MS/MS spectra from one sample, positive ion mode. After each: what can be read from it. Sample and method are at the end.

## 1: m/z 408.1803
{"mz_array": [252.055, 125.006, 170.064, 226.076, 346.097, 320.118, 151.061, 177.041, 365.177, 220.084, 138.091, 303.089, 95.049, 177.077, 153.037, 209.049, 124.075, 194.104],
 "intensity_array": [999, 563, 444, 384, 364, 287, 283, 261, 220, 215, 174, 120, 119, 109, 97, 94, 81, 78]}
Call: By mass alone: 151.061 C6H7N4O+, 138.091 C8H12NO+, 124.075 C7H10NO+, 95.049 C6H7O+. tR 108 s.

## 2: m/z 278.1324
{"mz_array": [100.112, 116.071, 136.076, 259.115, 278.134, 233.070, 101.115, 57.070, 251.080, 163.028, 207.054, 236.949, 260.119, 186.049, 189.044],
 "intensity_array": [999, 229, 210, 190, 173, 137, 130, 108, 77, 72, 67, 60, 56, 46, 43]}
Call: By mass alone: 136.076 C8H10NO+, 100.112 C6H14N+, 57.070 C4H9+. Commonly read as 136.076 (tyrosine immonium), though other structures fit. Formula candidates: C14H20N3OS+ (36% of fragment height). tR 37 s.

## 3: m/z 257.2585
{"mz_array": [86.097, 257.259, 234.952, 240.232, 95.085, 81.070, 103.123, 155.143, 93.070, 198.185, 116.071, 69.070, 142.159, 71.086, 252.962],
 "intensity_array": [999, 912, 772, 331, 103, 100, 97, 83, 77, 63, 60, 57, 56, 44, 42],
 "ion": ["C5H12N+ (loss of C10H21NO)", "C15H33N2O+ (precursor)", "", "C15H30NO+ (loss of NH3)", "C7H11+ (loss of C8H22N2O)", "C6H9+ (loss of C9H24N2O)", "C5H15N2+ (loss of C10H18O)", "C10H19O+ (loss of C5H14N2)", "C7H9+ (loss of C8H24N2O)", "C12H24NO+ (loss of C3H9N)", "", "C5H9+ (loss of C10H24N2O)", "C9H20N+ (loss of C6H13NO)", "C5H11+ (loss of C10H22N2O)", ""]}
Call: Tentatively N-(5-aminopentyl)decanamide, CCCCCCCCCC(=O)NCCCCCN or a related isomer (C15H32N2O, [M+H]+). This structure is predicted, not taken from a compound database. (p = 0.66). tR 284 s.
Ranked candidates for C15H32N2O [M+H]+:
N-(5-aminopentyl)decanamide, CCCCCCCCCC(=O)NCCCCCN (in silico), p=0.66
not listed, p=0.34

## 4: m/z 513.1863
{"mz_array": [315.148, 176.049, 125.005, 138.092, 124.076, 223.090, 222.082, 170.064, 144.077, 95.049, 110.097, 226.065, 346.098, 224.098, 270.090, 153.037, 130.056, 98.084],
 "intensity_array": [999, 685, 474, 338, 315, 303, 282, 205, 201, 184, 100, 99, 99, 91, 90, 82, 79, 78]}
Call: By mass alone: 144.077 C5H10N3O2+, 138.092 C8H12NO+, 124.076 C7H10NO+, 110.097 C7H12N+, 95.049 C6H7O+. tR 42 s.

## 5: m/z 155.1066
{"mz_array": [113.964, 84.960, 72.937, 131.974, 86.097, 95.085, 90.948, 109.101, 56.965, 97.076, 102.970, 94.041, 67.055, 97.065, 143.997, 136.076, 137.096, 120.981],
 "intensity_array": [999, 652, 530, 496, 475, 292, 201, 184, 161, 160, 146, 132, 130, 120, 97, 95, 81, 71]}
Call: Precursor loses CH2O2 to 109.101, C2H4O2 to 95.085. By mass alone: 137.096 C9H13O+, 109.101 C8H13+, 97.076 C5H9N2+, 97.065 C6H9O+, 95.085 C7H11+, 86.097 C5H12N+, 67.055 C5H7+. Commonly read as 86.097 (leucine or isoleucine immonium), though other structures fit. tR 121 s.

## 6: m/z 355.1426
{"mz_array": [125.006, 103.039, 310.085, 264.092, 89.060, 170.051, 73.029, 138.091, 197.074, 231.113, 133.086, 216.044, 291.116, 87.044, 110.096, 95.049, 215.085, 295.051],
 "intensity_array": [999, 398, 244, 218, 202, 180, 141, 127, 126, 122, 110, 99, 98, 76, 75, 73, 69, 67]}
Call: Precursor loses C2H7N to 310.085. By mass alone: 138.091 C8H12NO+, 110.096 C7H12N+, 103.039 C4H7O3+, 95.049 C6H7O+, 89.060 C4H9O2+, 87.044 C4H7O2+, 73.029 C3H5O2+. Commonly read as 89.060 (polyethylene glycol unit), though other structures fit. tR 118 s.

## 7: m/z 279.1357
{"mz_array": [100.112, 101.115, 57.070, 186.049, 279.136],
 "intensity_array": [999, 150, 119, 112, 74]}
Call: By mass alone: 100.112 C6H14N+, 57.070 C4H9+. tR 67 s.

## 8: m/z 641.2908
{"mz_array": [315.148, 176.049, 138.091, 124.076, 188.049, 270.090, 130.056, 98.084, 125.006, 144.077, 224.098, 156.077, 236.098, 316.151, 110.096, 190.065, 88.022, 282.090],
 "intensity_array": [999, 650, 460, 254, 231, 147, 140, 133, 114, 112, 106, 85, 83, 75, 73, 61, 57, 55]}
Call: By mass alone: 156.077 C6H10N3O2+, 144.077 C5H10N3O2+, 138.091 C8H12NO+, 124.076 C7H10NO+, 110.096 C7H12N+. tR 190 s.

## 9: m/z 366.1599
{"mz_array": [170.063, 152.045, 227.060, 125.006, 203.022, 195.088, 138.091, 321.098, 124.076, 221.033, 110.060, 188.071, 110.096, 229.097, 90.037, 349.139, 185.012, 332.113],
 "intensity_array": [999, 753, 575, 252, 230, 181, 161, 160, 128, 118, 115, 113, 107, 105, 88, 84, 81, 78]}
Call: By mass alone: 152.045 C6H6N3O2+, 138.091 C8H12NO+, 124.076 C7H10NO+, 110.096 C7H12N+, 110.060 C6H8NO+. tR 44 s.

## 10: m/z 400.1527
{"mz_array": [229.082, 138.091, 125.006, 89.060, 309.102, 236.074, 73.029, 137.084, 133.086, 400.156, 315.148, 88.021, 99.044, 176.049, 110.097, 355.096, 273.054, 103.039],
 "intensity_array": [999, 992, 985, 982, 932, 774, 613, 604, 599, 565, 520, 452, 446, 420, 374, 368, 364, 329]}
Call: By mass alone: 138.091 C8H12NO+, 110.097 C7H12N+, 103.039 C4H7O3+, 99.044 C5H7O2+, 89.060 C4H9O2+, 73.029 C3H5O2+. Commonly read as 89.060 (polyethylene glycol unit), though other structures fit. Formula candidates: C17H26N3O6S+ (89% of fragment height). tR 120 s.

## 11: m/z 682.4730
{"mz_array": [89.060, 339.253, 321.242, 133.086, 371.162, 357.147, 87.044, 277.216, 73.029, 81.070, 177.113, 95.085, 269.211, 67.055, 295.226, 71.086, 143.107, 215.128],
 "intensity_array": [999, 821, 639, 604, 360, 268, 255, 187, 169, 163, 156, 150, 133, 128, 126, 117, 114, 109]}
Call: Formula candidates: C34H68NO12+ (94% of fragment height). The first would be C34H64O12 as [M+NH4]+. Assuming C34H68NO12+: main product ions: 339.253 C20H35O4+, 321.242 C20H33O3+, 295.226 C18H31O3+, 277.216 C18H29O2+, 269.211 C16H29O3+, 215.128 C11H19O4+, 177.113 C8H17O4+, 143.107 C8H15O2+, 95.085 C7H11+, 89.060 C4H9O2+, 87.044 C4H7O2+, 81.070 C6H9+, 73.029 C3H5O2+, 71.086 C5H11+, 67.055 C5H7+. tR 338 s.

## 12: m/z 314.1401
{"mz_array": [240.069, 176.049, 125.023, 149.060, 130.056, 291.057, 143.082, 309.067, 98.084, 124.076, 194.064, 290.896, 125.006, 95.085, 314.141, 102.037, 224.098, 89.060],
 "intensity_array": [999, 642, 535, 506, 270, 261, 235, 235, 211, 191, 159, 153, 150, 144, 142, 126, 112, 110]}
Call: By mass alone: 125.023 C6H5O3+, 124.076 C7H10NO+, 95.085 C7H11+, 89.060 C4H9O2+. tR 154 s.

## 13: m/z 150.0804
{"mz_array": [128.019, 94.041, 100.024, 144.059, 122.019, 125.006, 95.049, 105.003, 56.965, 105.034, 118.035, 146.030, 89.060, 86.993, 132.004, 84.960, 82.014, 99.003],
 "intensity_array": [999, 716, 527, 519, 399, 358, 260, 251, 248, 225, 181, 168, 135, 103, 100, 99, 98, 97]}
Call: By mass alone: 95.049 C6H7O+. tR 66 s.

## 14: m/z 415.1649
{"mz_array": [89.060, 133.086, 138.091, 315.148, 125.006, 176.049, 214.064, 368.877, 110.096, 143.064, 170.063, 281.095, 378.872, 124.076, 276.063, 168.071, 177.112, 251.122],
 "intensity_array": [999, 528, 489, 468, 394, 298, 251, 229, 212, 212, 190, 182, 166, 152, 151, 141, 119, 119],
 "ion": ["C4H9O2+", "", "C8H12NO+", "C13H23N4O3S+ (loss of C4H4O3)", "C6H5OS+", "", "", "", "C7H12N+", "C6H11N2S+", "C8H12NOS+", "C13H17N2O3S+ (loss of C4H10N2O3)", "", "C7H10NO+", "", "C8H12N2S+•", "C8H17O4+", "C13H19N2OS+ (loss of C4H8N2O5)"]}
Call: C17H27N4O6S+; most likely C17H26N4O6S as [M+H]+. No structure assigned. (p = 0.79). tR 93 s.

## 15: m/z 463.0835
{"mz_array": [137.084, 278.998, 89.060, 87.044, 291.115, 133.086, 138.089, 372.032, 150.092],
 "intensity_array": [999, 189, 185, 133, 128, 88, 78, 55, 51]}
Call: By mass alone: 150.092 C9H12NO+, 89.060 C4H9O2+, 87.044 C4H7O2+. Commonly read as 89.060 (polyethylene glycol unit), though other structures fit. tR 180 s.

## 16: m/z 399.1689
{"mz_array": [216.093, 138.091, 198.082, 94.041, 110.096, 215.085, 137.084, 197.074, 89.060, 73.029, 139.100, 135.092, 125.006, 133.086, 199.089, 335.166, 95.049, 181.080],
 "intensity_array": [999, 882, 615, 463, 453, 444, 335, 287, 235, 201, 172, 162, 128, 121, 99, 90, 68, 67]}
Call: Reads as iron adduct ion (FeC18H33NO5+). (p = 0.53). tR 39 s.

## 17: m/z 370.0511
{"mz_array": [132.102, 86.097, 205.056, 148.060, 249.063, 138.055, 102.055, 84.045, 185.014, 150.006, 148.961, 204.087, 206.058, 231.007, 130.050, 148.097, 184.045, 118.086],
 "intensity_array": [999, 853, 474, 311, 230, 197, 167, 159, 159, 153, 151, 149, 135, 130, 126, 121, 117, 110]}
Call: By mass alone: 148.097 C6H14NO3+, 148.060 C5H10NO4+, 138.055 C7H8NO2+, 132.102 C6H14NO2+, 130.050 C5H8NO3+, 118.086 C5H12NO2+, 102.055 C4H8NO2+, 86.097 C5H12N+, 84.045 C4H6NO+. Commonly read as 86.097 (leucine or isoleucine immonium), 84.045 (glutamate or glutamine fragment), though other structures fit. tR 19 s.

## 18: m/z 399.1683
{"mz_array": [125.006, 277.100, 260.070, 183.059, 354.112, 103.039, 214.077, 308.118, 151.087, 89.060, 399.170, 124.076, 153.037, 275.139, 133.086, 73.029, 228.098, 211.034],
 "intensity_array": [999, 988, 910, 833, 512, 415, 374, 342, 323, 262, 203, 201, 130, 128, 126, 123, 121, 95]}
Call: Precursor loses C2H7N to 354.112. By mass alone: 151.087 C8H11N2O+, 124.076 C7H10NO+, 103.039 C4H7O3+, 89.060 C4H9O2+, 73.029 C3H5O2+. Commonly read as 89.060 (polyethylene glycol unit), though other structures fit. tR 141 s.

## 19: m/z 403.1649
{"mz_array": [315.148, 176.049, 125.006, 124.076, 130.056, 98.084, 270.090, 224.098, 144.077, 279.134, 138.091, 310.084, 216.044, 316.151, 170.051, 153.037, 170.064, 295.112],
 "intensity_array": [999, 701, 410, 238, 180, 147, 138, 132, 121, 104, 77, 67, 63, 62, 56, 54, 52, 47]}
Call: By mass alone: 144.077 C5H10N3O2+, 138.091 C8H12NO+, 124.076 C7H10NO+. tR 37 s.

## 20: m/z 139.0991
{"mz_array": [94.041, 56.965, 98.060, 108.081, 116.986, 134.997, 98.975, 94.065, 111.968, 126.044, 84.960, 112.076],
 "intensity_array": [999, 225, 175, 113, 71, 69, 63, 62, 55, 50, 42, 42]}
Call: Precursor loses C2H7N to 94.041. By mass alone: 108.081 C7H10N+, 98.060 C5H8NO+, 94.065 C6H8N+. tR 66 s.

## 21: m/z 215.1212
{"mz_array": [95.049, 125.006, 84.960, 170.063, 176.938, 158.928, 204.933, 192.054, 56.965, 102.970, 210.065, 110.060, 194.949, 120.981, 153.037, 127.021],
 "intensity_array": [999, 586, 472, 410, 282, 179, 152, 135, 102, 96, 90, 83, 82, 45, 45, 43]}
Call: Tentative composition C10H19N2OS+. The call may need more than this one scan. Some main peaks are unassigned, so the spectrum may be mixed. tR 55 s.

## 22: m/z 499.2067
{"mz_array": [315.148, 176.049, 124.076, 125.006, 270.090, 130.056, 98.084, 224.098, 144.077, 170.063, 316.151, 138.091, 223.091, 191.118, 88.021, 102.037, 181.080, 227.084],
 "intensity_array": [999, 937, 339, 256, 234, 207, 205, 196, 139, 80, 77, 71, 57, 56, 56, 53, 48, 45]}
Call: By mass alone: 144.077 C5H10N3O2+, 138.091 C8H12NO+, 124.076 C7H10NO+. tR 40 s.

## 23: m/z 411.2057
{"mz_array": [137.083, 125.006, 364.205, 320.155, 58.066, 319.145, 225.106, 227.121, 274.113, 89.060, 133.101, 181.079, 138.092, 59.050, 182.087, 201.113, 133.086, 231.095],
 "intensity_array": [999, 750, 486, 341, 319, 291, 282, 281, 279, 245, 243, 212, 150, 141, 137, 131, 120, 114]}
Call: By mass alone: 138.092 C8H12NO+, 89.060 C4H9O2+, 59.050 C3H7O+, 58.066 C3H8N+. Commonly read as 89.060 (polyethylene glycol unit), though other structures fit. Formula candidates: C19H31N4O4S+ (95% of fragment height). tR 213 s.

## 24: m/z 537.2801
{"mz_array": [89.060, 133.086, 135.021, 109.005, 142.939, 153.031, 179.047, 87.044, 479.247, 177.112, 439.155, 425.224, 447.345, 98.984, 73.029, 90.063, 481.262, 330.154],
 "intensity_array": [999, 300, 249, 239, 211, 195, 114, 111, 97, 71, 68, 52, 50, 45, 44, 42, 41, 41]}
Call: By mass alone: 89.060 C4H9O2+, 87.044 C4H7O2+. Commonly read as 89.060 (polyethylene glycol unit), though other structures fit. tR 193 s.

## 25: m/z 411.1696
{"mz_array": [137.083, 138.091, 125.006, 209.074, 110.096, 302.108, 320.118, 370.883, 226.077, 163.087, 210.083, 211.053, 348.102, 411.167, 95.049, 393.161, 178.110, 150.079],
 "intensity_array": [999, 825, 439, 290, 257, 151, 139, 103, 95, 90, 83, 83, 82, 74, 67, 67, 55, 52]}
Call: By mass alone: 138.091 C8H12NO+, 110.096 C7H12N+, 95.049 C6H7O+. Formula candidates: C18H27N4O5S+ (93% of fragment height). tR 162 s.

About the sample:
Organism or sample type: Homo sapiens
Acquired on: Q Exactive
Study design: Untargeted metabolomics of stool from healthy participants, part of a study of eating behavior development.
Extract: ethanol-water (9:1)
Material: stool
Method: C18 RP-UHPLC, Q Exactive, positive mode
Clinical group: healthy
Title: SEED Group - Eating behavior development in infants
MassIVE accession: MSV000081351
